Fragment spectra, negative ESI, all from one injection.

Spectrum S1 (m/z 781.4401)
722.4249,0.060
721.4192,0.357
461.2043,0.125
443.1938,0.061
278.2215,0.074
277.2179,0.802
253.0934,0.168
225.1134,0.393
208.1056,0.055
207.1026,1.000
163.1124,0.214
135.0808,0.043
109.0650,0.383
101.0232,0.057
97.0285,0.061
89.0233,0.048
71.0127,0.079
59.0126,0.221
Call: Best ion formula, uncertain: C41H65O14-. Confidence 0.58. CE 27.5.
Peaks:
  m/z 163.1124 C11H15O-
  m/z 207.1026 C12H15O3-
  m/z 225.1134 C12H17O4-
  m/z 253.0934 C9H17O8-
  m/z 277.2179 C18H29O2-
  m/z 443.1938 C21H31O10-
  m/z 461.2043 C21H33O11-
  m/z 721.4192 C39H61O12- (C2H4O2 lost)

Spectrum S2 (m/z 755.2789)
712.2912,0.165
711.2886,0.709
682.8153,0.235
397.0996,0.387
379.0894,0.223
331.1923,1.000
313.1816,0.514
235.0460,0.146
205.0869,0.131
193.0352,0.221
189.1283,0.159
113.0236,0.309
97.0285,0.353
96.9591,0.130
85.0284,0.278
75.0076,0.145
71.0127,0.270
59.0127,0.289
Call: Neutral losses: CO2 to 711.2886. Candidate ion formulas, none certain: C37H47N4O9S2- (score 0.28, explains 84%). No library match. CE 27.5.

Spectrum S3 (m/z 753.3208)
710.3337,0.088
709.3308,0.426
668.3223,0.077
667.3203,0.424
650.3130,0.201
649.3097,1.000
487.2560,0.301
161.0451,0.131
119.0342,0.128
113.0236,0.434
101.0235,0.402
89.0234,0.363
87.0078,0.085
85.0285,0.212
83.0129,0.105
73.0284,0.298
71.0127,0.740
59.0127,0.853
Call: Neutral losses: CO2 to 709.3308, C3H2O3 to 667.3203. Candidate ion formulas, none certain: C34H49N4O15- (score 0.08, explains 90%). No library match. CE 27.5.

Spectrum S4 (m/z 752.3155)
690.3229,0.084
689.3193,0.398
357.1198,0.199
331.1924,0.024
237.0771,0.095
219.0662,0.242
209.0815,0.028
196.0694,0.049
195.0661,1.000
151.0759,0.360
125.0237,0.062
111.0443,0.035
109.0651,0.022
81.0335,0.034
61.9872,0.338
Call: Formula: undetermined. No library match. CE 27.5.

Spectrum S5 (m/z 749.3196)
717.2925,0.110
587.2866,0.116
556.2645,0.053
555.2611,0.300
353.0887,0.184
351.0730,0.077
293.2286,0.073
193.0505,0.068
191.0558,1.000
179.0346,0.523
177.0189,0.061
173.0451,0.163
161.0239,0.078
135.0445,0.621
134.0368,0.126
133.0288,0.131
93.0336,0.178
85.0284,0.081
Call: Candidate ion formulas, none certain: C42H45N4O9- (score 0.08, explains 100%). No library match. CE 27.5.

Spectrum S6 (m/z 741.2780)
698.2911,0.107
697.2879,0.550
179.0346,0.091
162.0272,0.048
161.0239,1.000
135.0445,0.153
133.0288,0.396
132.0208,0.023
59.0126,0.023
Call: Neutral losses: CO2 to 697.2879. Candidate ion formulas, none certain: C39H41N4O11- (score 0.11, explains 85%). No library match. CE 27.5.

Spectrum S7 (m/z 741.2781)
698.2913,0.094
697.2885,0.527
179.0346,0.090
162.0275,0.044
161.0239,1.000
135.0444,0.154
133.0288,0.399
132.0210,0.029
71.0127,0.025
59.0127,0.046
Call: Neutral losses: CO2 to 697.2885. Candidate ion formulas, none certain: C39H41N4O11- (score 0.09, explains 86%). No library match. CE 27.5.

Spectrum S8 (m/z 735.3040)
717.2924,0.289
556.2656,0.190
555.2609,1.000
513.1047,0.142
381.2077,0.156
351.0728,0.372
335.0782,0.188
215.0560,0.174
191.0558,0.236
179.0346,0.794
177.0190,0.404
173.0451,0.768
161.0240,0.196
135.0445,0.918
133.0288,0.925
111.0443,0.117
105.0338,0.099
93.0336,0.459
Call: C40H47O13-; most likely C40H48O13 as [M-H]-. No structure assigned. Confidence 0.74. CE 27.5.
Peaks:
  m/z 133.0288 C8H5O2-
  m/z 135.0445 C8H7O2-
  m/z 161.0240 C9H5O3-
  m/z 173.0451 C7H9O5-
  m/z 177.0190 C9H5O4-
  m/z 179.0346 C9H7O4-
  m/z 191.0558 C7H11O6-
  m/z 215.0560 C9H11O6-
  m/z 335.0782 C16H15O8-
  m/z 351.0728 C16H15O9-
  m/z 381.2077 C24H29O4-
  m/z 513.1047 C25H21O12-
  m/z 555.2609 C31H39O9-
  m/z 717.2924 C40H45O12- (H2O lost)

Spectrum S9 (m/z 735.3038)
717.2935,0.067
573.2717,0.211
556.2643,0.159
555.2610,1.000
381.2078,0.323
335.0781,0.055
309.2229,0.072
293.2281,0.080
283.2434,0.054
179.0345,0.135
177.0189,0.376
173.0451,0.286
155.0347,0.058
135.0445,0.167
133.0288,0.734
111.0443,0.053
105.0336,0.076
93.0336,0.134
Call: C40H47O13-; most likely C40H48O13 as [M-H]-. No structure assigned. Confidence 0.75. CE 27.5.
Peaks:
  m/z 135.0445 C8H7O2-
  m/z 155.0347 C7H7O4-
  m/z 173.0451 C7H9O5-
  m/z 177.0189 C9H5O4-
  m/z 179.0345 C9H7O4-
  m/z 283.2434 C21H31-
  m/z 293.2281 C22H29-
  m/z 309.2229 C22H29O-
  m/z 335.0781 C16H15O8-
  m/z 381.2078 C24H29O4-
  m/z 555.2610 C31H39O9-
  m/z 573.2717 C31H41O10-
  m/z 717.2935 C40H45O12- (H2O lost)

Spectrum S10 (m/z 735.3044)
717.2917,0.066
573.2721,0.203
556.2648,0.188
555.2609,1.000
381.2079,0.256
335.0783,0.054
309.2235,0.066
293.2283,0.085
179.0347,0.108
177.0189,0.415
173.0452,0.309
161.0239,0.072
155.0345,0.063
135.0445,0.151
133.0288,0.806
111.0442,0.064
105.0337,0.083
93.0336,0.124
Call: C40H47O13-; most likely C40H48O13 as [M-H]-. No structure assigned. Confidence 0.75. CE 27.5.
Peaks:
  m/z 133.0288 C8H5O2-
  m/z 135.0445 C8H7O2-
  m/z 155.0345 C7H7O4-
  m/z 161.0239 C9H5O3-
  m/z 173.0452 C7H9O5-
  m/z 177.0189 C9H5O4-
  m/z 179.0347 C9H7O4-
  m/z 293.2283 C22H29-
  m/z 309.2235 C22H29O-
  m/z 335.0783 C16H15O8-
  m/z 381.2079 C24H29O4-
  m/z 555.2609 C31H39O9-
  m/z 573.2721 C31H41O10-
  m/z 717.2917 C40H45O12- (H2O lost)

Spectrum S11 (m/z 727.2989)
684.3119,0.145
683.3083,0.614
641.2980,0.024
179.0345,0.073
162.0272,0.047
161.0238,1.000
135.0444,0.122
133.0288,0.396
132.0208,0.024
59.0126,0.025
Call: Candidate ion formulas, none certain: C39H43N4O10- (score 0.09, explains 86%). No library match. CE 27.5.

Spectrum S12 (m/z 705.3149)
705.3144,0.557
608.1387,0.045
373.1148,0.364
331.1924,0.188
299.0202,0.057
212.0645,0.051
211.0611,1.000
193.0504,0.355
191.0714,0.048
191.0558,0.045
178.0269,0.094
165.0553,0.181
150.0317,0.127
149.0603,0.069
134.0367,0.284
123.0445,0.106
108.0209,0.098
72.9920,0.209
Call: C36H49O14-; most likely C36H50O14 as [M-H]-. No structure assigned. Confidence 0.80. CE 27.5.
Peaks:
  m/z 123.0445 C7H7O2-
  m/z 134.0367 C8H6O2-•
  m/z 149.0603 C9H9O2-
  m/z 150.0317 C8H6O3-•
  m/z 165.0553 C9H9O3-
  m/z 191.0558 C7H11O6-
  m/z 191.0714 C11H11O3-
  m/z 193.0504 C10H9O4-
  m/z 211.0611 C10H11O5-
  m/z 331.1924 C20H27O4-
  m/z 373.1148 C16H21O10-
  m/z 705.3144 C36H49O14- precursor

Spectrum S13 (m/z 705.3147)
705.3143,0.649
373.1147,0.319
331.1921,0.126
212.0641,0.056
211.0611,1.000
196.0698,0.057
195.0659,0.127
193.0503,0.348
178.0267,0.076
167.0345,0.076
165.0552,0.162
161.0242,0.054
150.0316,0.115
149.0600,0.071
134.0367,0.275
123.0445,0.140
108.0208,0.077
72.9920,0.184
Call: C36H49O14-; most likely C36H50O14 as [M-H]-. No structure assigned. Confidence 0.80. CE 27.5.
Peaks:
  m/z 123.0445 C7H7O2-
  m/z 134.0367 C8H6O2-•
  m/z 150.0316 C8H6O3-•
  m/z 161.0242 C9H5O3-
  m/z 165.0552 C9H9O3-
  m/z 167.0345 C8H7O4-
  m/z 193.0503 C10H9O4-
  m/z 195.0659 C10H11O4-
  m/z 211.0611 C10H11O5-
  m/z 331.1921 C20H27O4-
  m/z 373.1147 C16H21O10-
  m/z 705.3143 C36H49O14- precursor

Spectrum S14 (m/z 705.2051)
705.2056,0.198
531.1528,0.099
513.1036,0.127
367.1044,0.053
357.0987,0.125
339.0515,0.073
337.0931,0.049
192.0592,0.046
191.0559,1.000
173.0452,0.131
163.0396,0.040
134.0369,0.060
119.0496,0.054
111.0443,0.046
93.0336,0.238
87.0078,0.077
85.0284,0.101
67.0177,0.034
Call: C33H37O17-; most likely C33H38O17 as [M-H]-. No structure assigned. Confidence 0.70. CE 27.5.
Peaks:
  m/z 119.0496 C8H7O-
  m/z 163.0396 C9H7O3-
  m/z 173.0452 C7H9O5-
  m/z 191.0559 C7H11O6-
  m/z 337.0931 C16H17O8-
  m/z 339.0515 C18H11O7-
  m/z 357.0987 C19H17O7-
  m/z 367.1044 C17H19O9-
  m/z 513.1036 C25H21O12-
  m/z 531.1528 C26H27O12-
  m/z 705.2056 C33H37O17- precursor

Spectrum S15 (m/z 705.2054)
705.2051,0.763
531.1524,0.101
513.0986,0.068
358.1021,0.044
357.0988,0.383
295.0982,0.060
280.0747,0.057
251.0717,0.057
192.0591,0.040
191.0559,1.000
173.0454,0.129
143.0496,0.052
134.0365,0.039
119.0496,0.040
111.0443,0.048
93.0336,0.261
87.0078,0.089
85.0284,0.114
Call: Best ion formula, uncertain: C33H37O17-. Confidence 0.77. CE 27.5.
Peaks:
  m/z 119.0496 C8H7O-
  m/z 173.0454 C7H9O5-
  m/z 191.0559 C7H11O6-
  m/z 251.0717 C16H11O3-
  m/z 295.0982 C18H15O4-
  m/z 357.0988 C19H17O7-
  m/z 531.1524 C26H27O12-
  m/z 705.2051 C33H37O17- precursor

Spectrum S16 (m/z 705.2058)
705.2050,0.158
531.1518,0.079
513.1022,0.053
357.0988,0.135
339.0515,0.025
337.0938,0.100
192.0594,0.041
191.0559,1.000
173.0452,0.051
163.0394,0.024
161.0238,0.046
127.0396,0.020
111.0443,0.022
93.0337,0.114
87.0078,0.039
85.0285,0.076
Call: C33H37O17-; most likely C33H38O17 as [M-H]-. No structure assigned. Confidence 0.71. CE 27.5.
Peaks:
  m/z 161.0238 C9H5O3-
  m/z 173.0452 C7H9O5-
  m/z 191.0559 C7H11O6-
  m/z 337.0938 C16H17O8-
  m/z 357.0988 C19H17O7-
  m/z 531.1518 C26H27O12-
  m/z 705.2050 C33H37O17- precursor

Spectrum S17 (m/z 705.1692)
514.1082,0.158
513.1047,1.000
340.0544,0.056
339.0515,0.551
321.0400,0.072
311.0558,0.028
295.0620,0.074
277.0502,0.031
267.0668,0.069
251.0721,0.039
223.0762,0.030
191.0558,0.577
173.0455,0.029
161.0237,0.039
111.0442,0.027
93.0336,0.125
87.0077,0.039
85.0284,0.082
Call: Best ion formula, uncertain: C32H33O18-. Confidence 0.83. CE 27.5.
Peaks:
  m/z 191.0558 C7H11O6-
  m/z 267.0668 C16H11O4-
  m/z 295.0620 C17H11O5-
  m/z 339.0515 C18H11O7-
  m/z 513.1047 C25H21O12-

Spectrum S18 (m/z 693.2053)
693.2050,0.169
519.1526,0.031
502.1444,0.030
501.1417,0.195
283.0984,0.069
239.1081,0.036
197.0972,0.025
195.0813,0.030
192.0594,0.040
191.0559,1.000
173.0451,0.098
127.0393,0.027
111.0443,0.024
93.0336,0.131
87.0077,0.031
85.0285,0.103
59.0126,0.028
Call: Best ion formula, uncertain: C32H37O17-. Confidence 0.60. CE 27.5.
Peaks:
  m/z 173.0451 C7H9O5-
  m/z 191.0559 C7H11O6-
  m/z 283.0984 C17H15O4-
  m/z 501.1417 C25H25O11-
  m/z 693.2050 C32H37O17- precursor

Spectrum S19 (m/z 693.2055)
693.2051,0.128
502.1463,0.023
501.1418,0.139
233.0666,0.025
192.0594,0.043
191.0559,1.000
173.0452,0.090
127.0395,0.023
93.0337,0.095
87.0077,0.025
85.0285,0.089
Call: Best ion formula, uncertain: C32H37O17-. Confidence 0.60. CE 27.5.
Peaks:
  m/z 173.0452 C7H9O5-
  m/z 191.0559 C7H11O6-
  m/z 501.1418 C25H25O11-
  m/z 693.2051 C32H37O17- precursor

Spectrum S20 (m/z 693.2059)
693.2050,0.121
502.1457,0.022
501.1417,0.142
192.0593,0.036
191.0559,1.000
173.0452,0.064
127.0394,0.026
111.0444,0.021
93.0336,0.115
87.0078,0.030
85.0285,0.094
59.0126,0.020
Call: Best ion formula, uncertain: C32H37O17-. Confidence 0.60. CE 27.5.
Peaks:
  m/z 173.0452 C7H9O5-
  m/z 191.0559 C7H11O6-
  m/z 501.1417 C25H25O11-
  m/z 693.2050 C32H37O17- precursor

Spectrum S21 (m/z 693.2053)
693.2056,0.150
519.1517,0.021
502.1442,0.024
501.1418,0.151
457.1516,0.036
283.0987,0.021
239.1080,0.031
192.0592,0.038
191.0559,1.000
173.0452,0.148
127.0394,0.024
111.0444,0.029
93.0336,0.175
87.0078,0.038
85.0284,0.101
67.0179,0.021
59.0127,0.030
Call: Best ion formula, uncertain: C32H37O17-. Confidence 0.60. CE 27.5.
Peaks:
  m/z 173.0452 C7H9O5-
  m/z 191.0559 C7H11O6-
  m/z 501.1418 C25H25O11-
  m/z 693.2056 C32H37O17- precursor

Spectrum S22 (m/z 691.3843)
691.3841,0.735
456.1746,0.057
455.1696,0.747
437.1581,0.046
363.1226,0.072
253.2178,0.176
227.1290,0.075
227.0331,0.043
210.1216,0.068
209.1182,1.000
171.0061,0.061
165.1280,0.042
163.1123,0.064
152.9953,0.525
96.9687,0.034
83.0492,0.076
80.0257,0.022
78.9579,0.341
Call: Best ion formula, uncertain: C34H60O12P-. CE 27.5.
Peaks:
  m/z 152.9953 C3H6O5P-
  m/z 163.1123 C11H15O-
  m/z 165.1280 C11H17O-
  m/z 171.0061 C3H8O6P-
  m/z 209.1182 C12H17O3-
  m/z 227.0331 C6H12O7P-
  m/z 227.1290 C12H19O4-
  m/z 253.2178 C16H29O2-
  m/z 363.1226 C15H24O8P-
  m/z 437.1581 C18H30O10P-
  m/z 455.1696 C18H32O11P-
  m/z 691.3841 C34H60O12P- precursor

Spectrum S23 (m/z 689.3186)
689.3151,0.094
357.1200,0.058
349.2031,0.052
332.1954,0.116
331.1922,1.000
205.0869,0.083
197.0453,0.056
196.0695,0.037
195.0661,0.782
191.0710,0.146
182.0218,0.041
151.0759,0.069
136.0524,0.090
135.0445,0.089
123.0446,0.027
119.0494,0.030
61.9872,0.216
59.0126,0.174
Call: Best ion formula, uncertain: C36H49O13-. Confidence 0.63. CE 27.5.
Peaks:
  m/z 135.0445 C8H7O2-
  m/z 151.0759 C9H11O2-
  m/z 191.0710 C11H11O3-
  m/z 195.0661 C10H11O4-
  m/z 197.0453 C9H9O5-
  m/z 205.0869 C12H13O3-
  m/z 331.1922 C20H27O4-
  m/z 349.2031 C20H29O5-
  m/z 357.1200 C16H21O9-
  m/z 689.3151 C36H49O13- precursor

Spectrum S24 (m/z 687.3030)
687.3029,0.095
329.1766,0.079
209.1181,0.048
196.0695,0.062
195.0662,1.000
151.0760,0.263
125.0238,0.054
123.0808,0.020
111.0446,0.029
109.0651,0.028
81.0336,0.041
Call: Formula: undetermined. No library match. CE 27.5.

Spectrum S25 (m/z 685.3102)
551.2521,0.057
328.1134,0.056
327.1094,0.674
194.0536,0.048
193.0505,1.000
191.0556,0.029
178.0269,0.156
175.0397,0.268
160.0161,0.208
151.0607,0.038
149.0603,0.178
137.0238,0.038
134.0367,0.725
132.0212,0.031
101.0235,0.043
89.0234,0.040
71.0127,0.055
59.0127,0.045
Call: Best ion formula, uncertain: C33H49O15-. Confidence 0.63. CE 27.5.
Peaks:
  m/z 134.0367 C8H6O2-•
  m/z 149.0603 C9H9O2-
  m/z 175.0397 C10H7O3-
  m/z 178.0269 C9H6O4-•
  m/z 193.0505 C10H9O4-
  m/z 327.1094 C15H19O8-
  m/z 551.2521 C28H39O11-

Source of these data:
Study organism: Solidago canadensis
Acquired on: Q Exactive
Project: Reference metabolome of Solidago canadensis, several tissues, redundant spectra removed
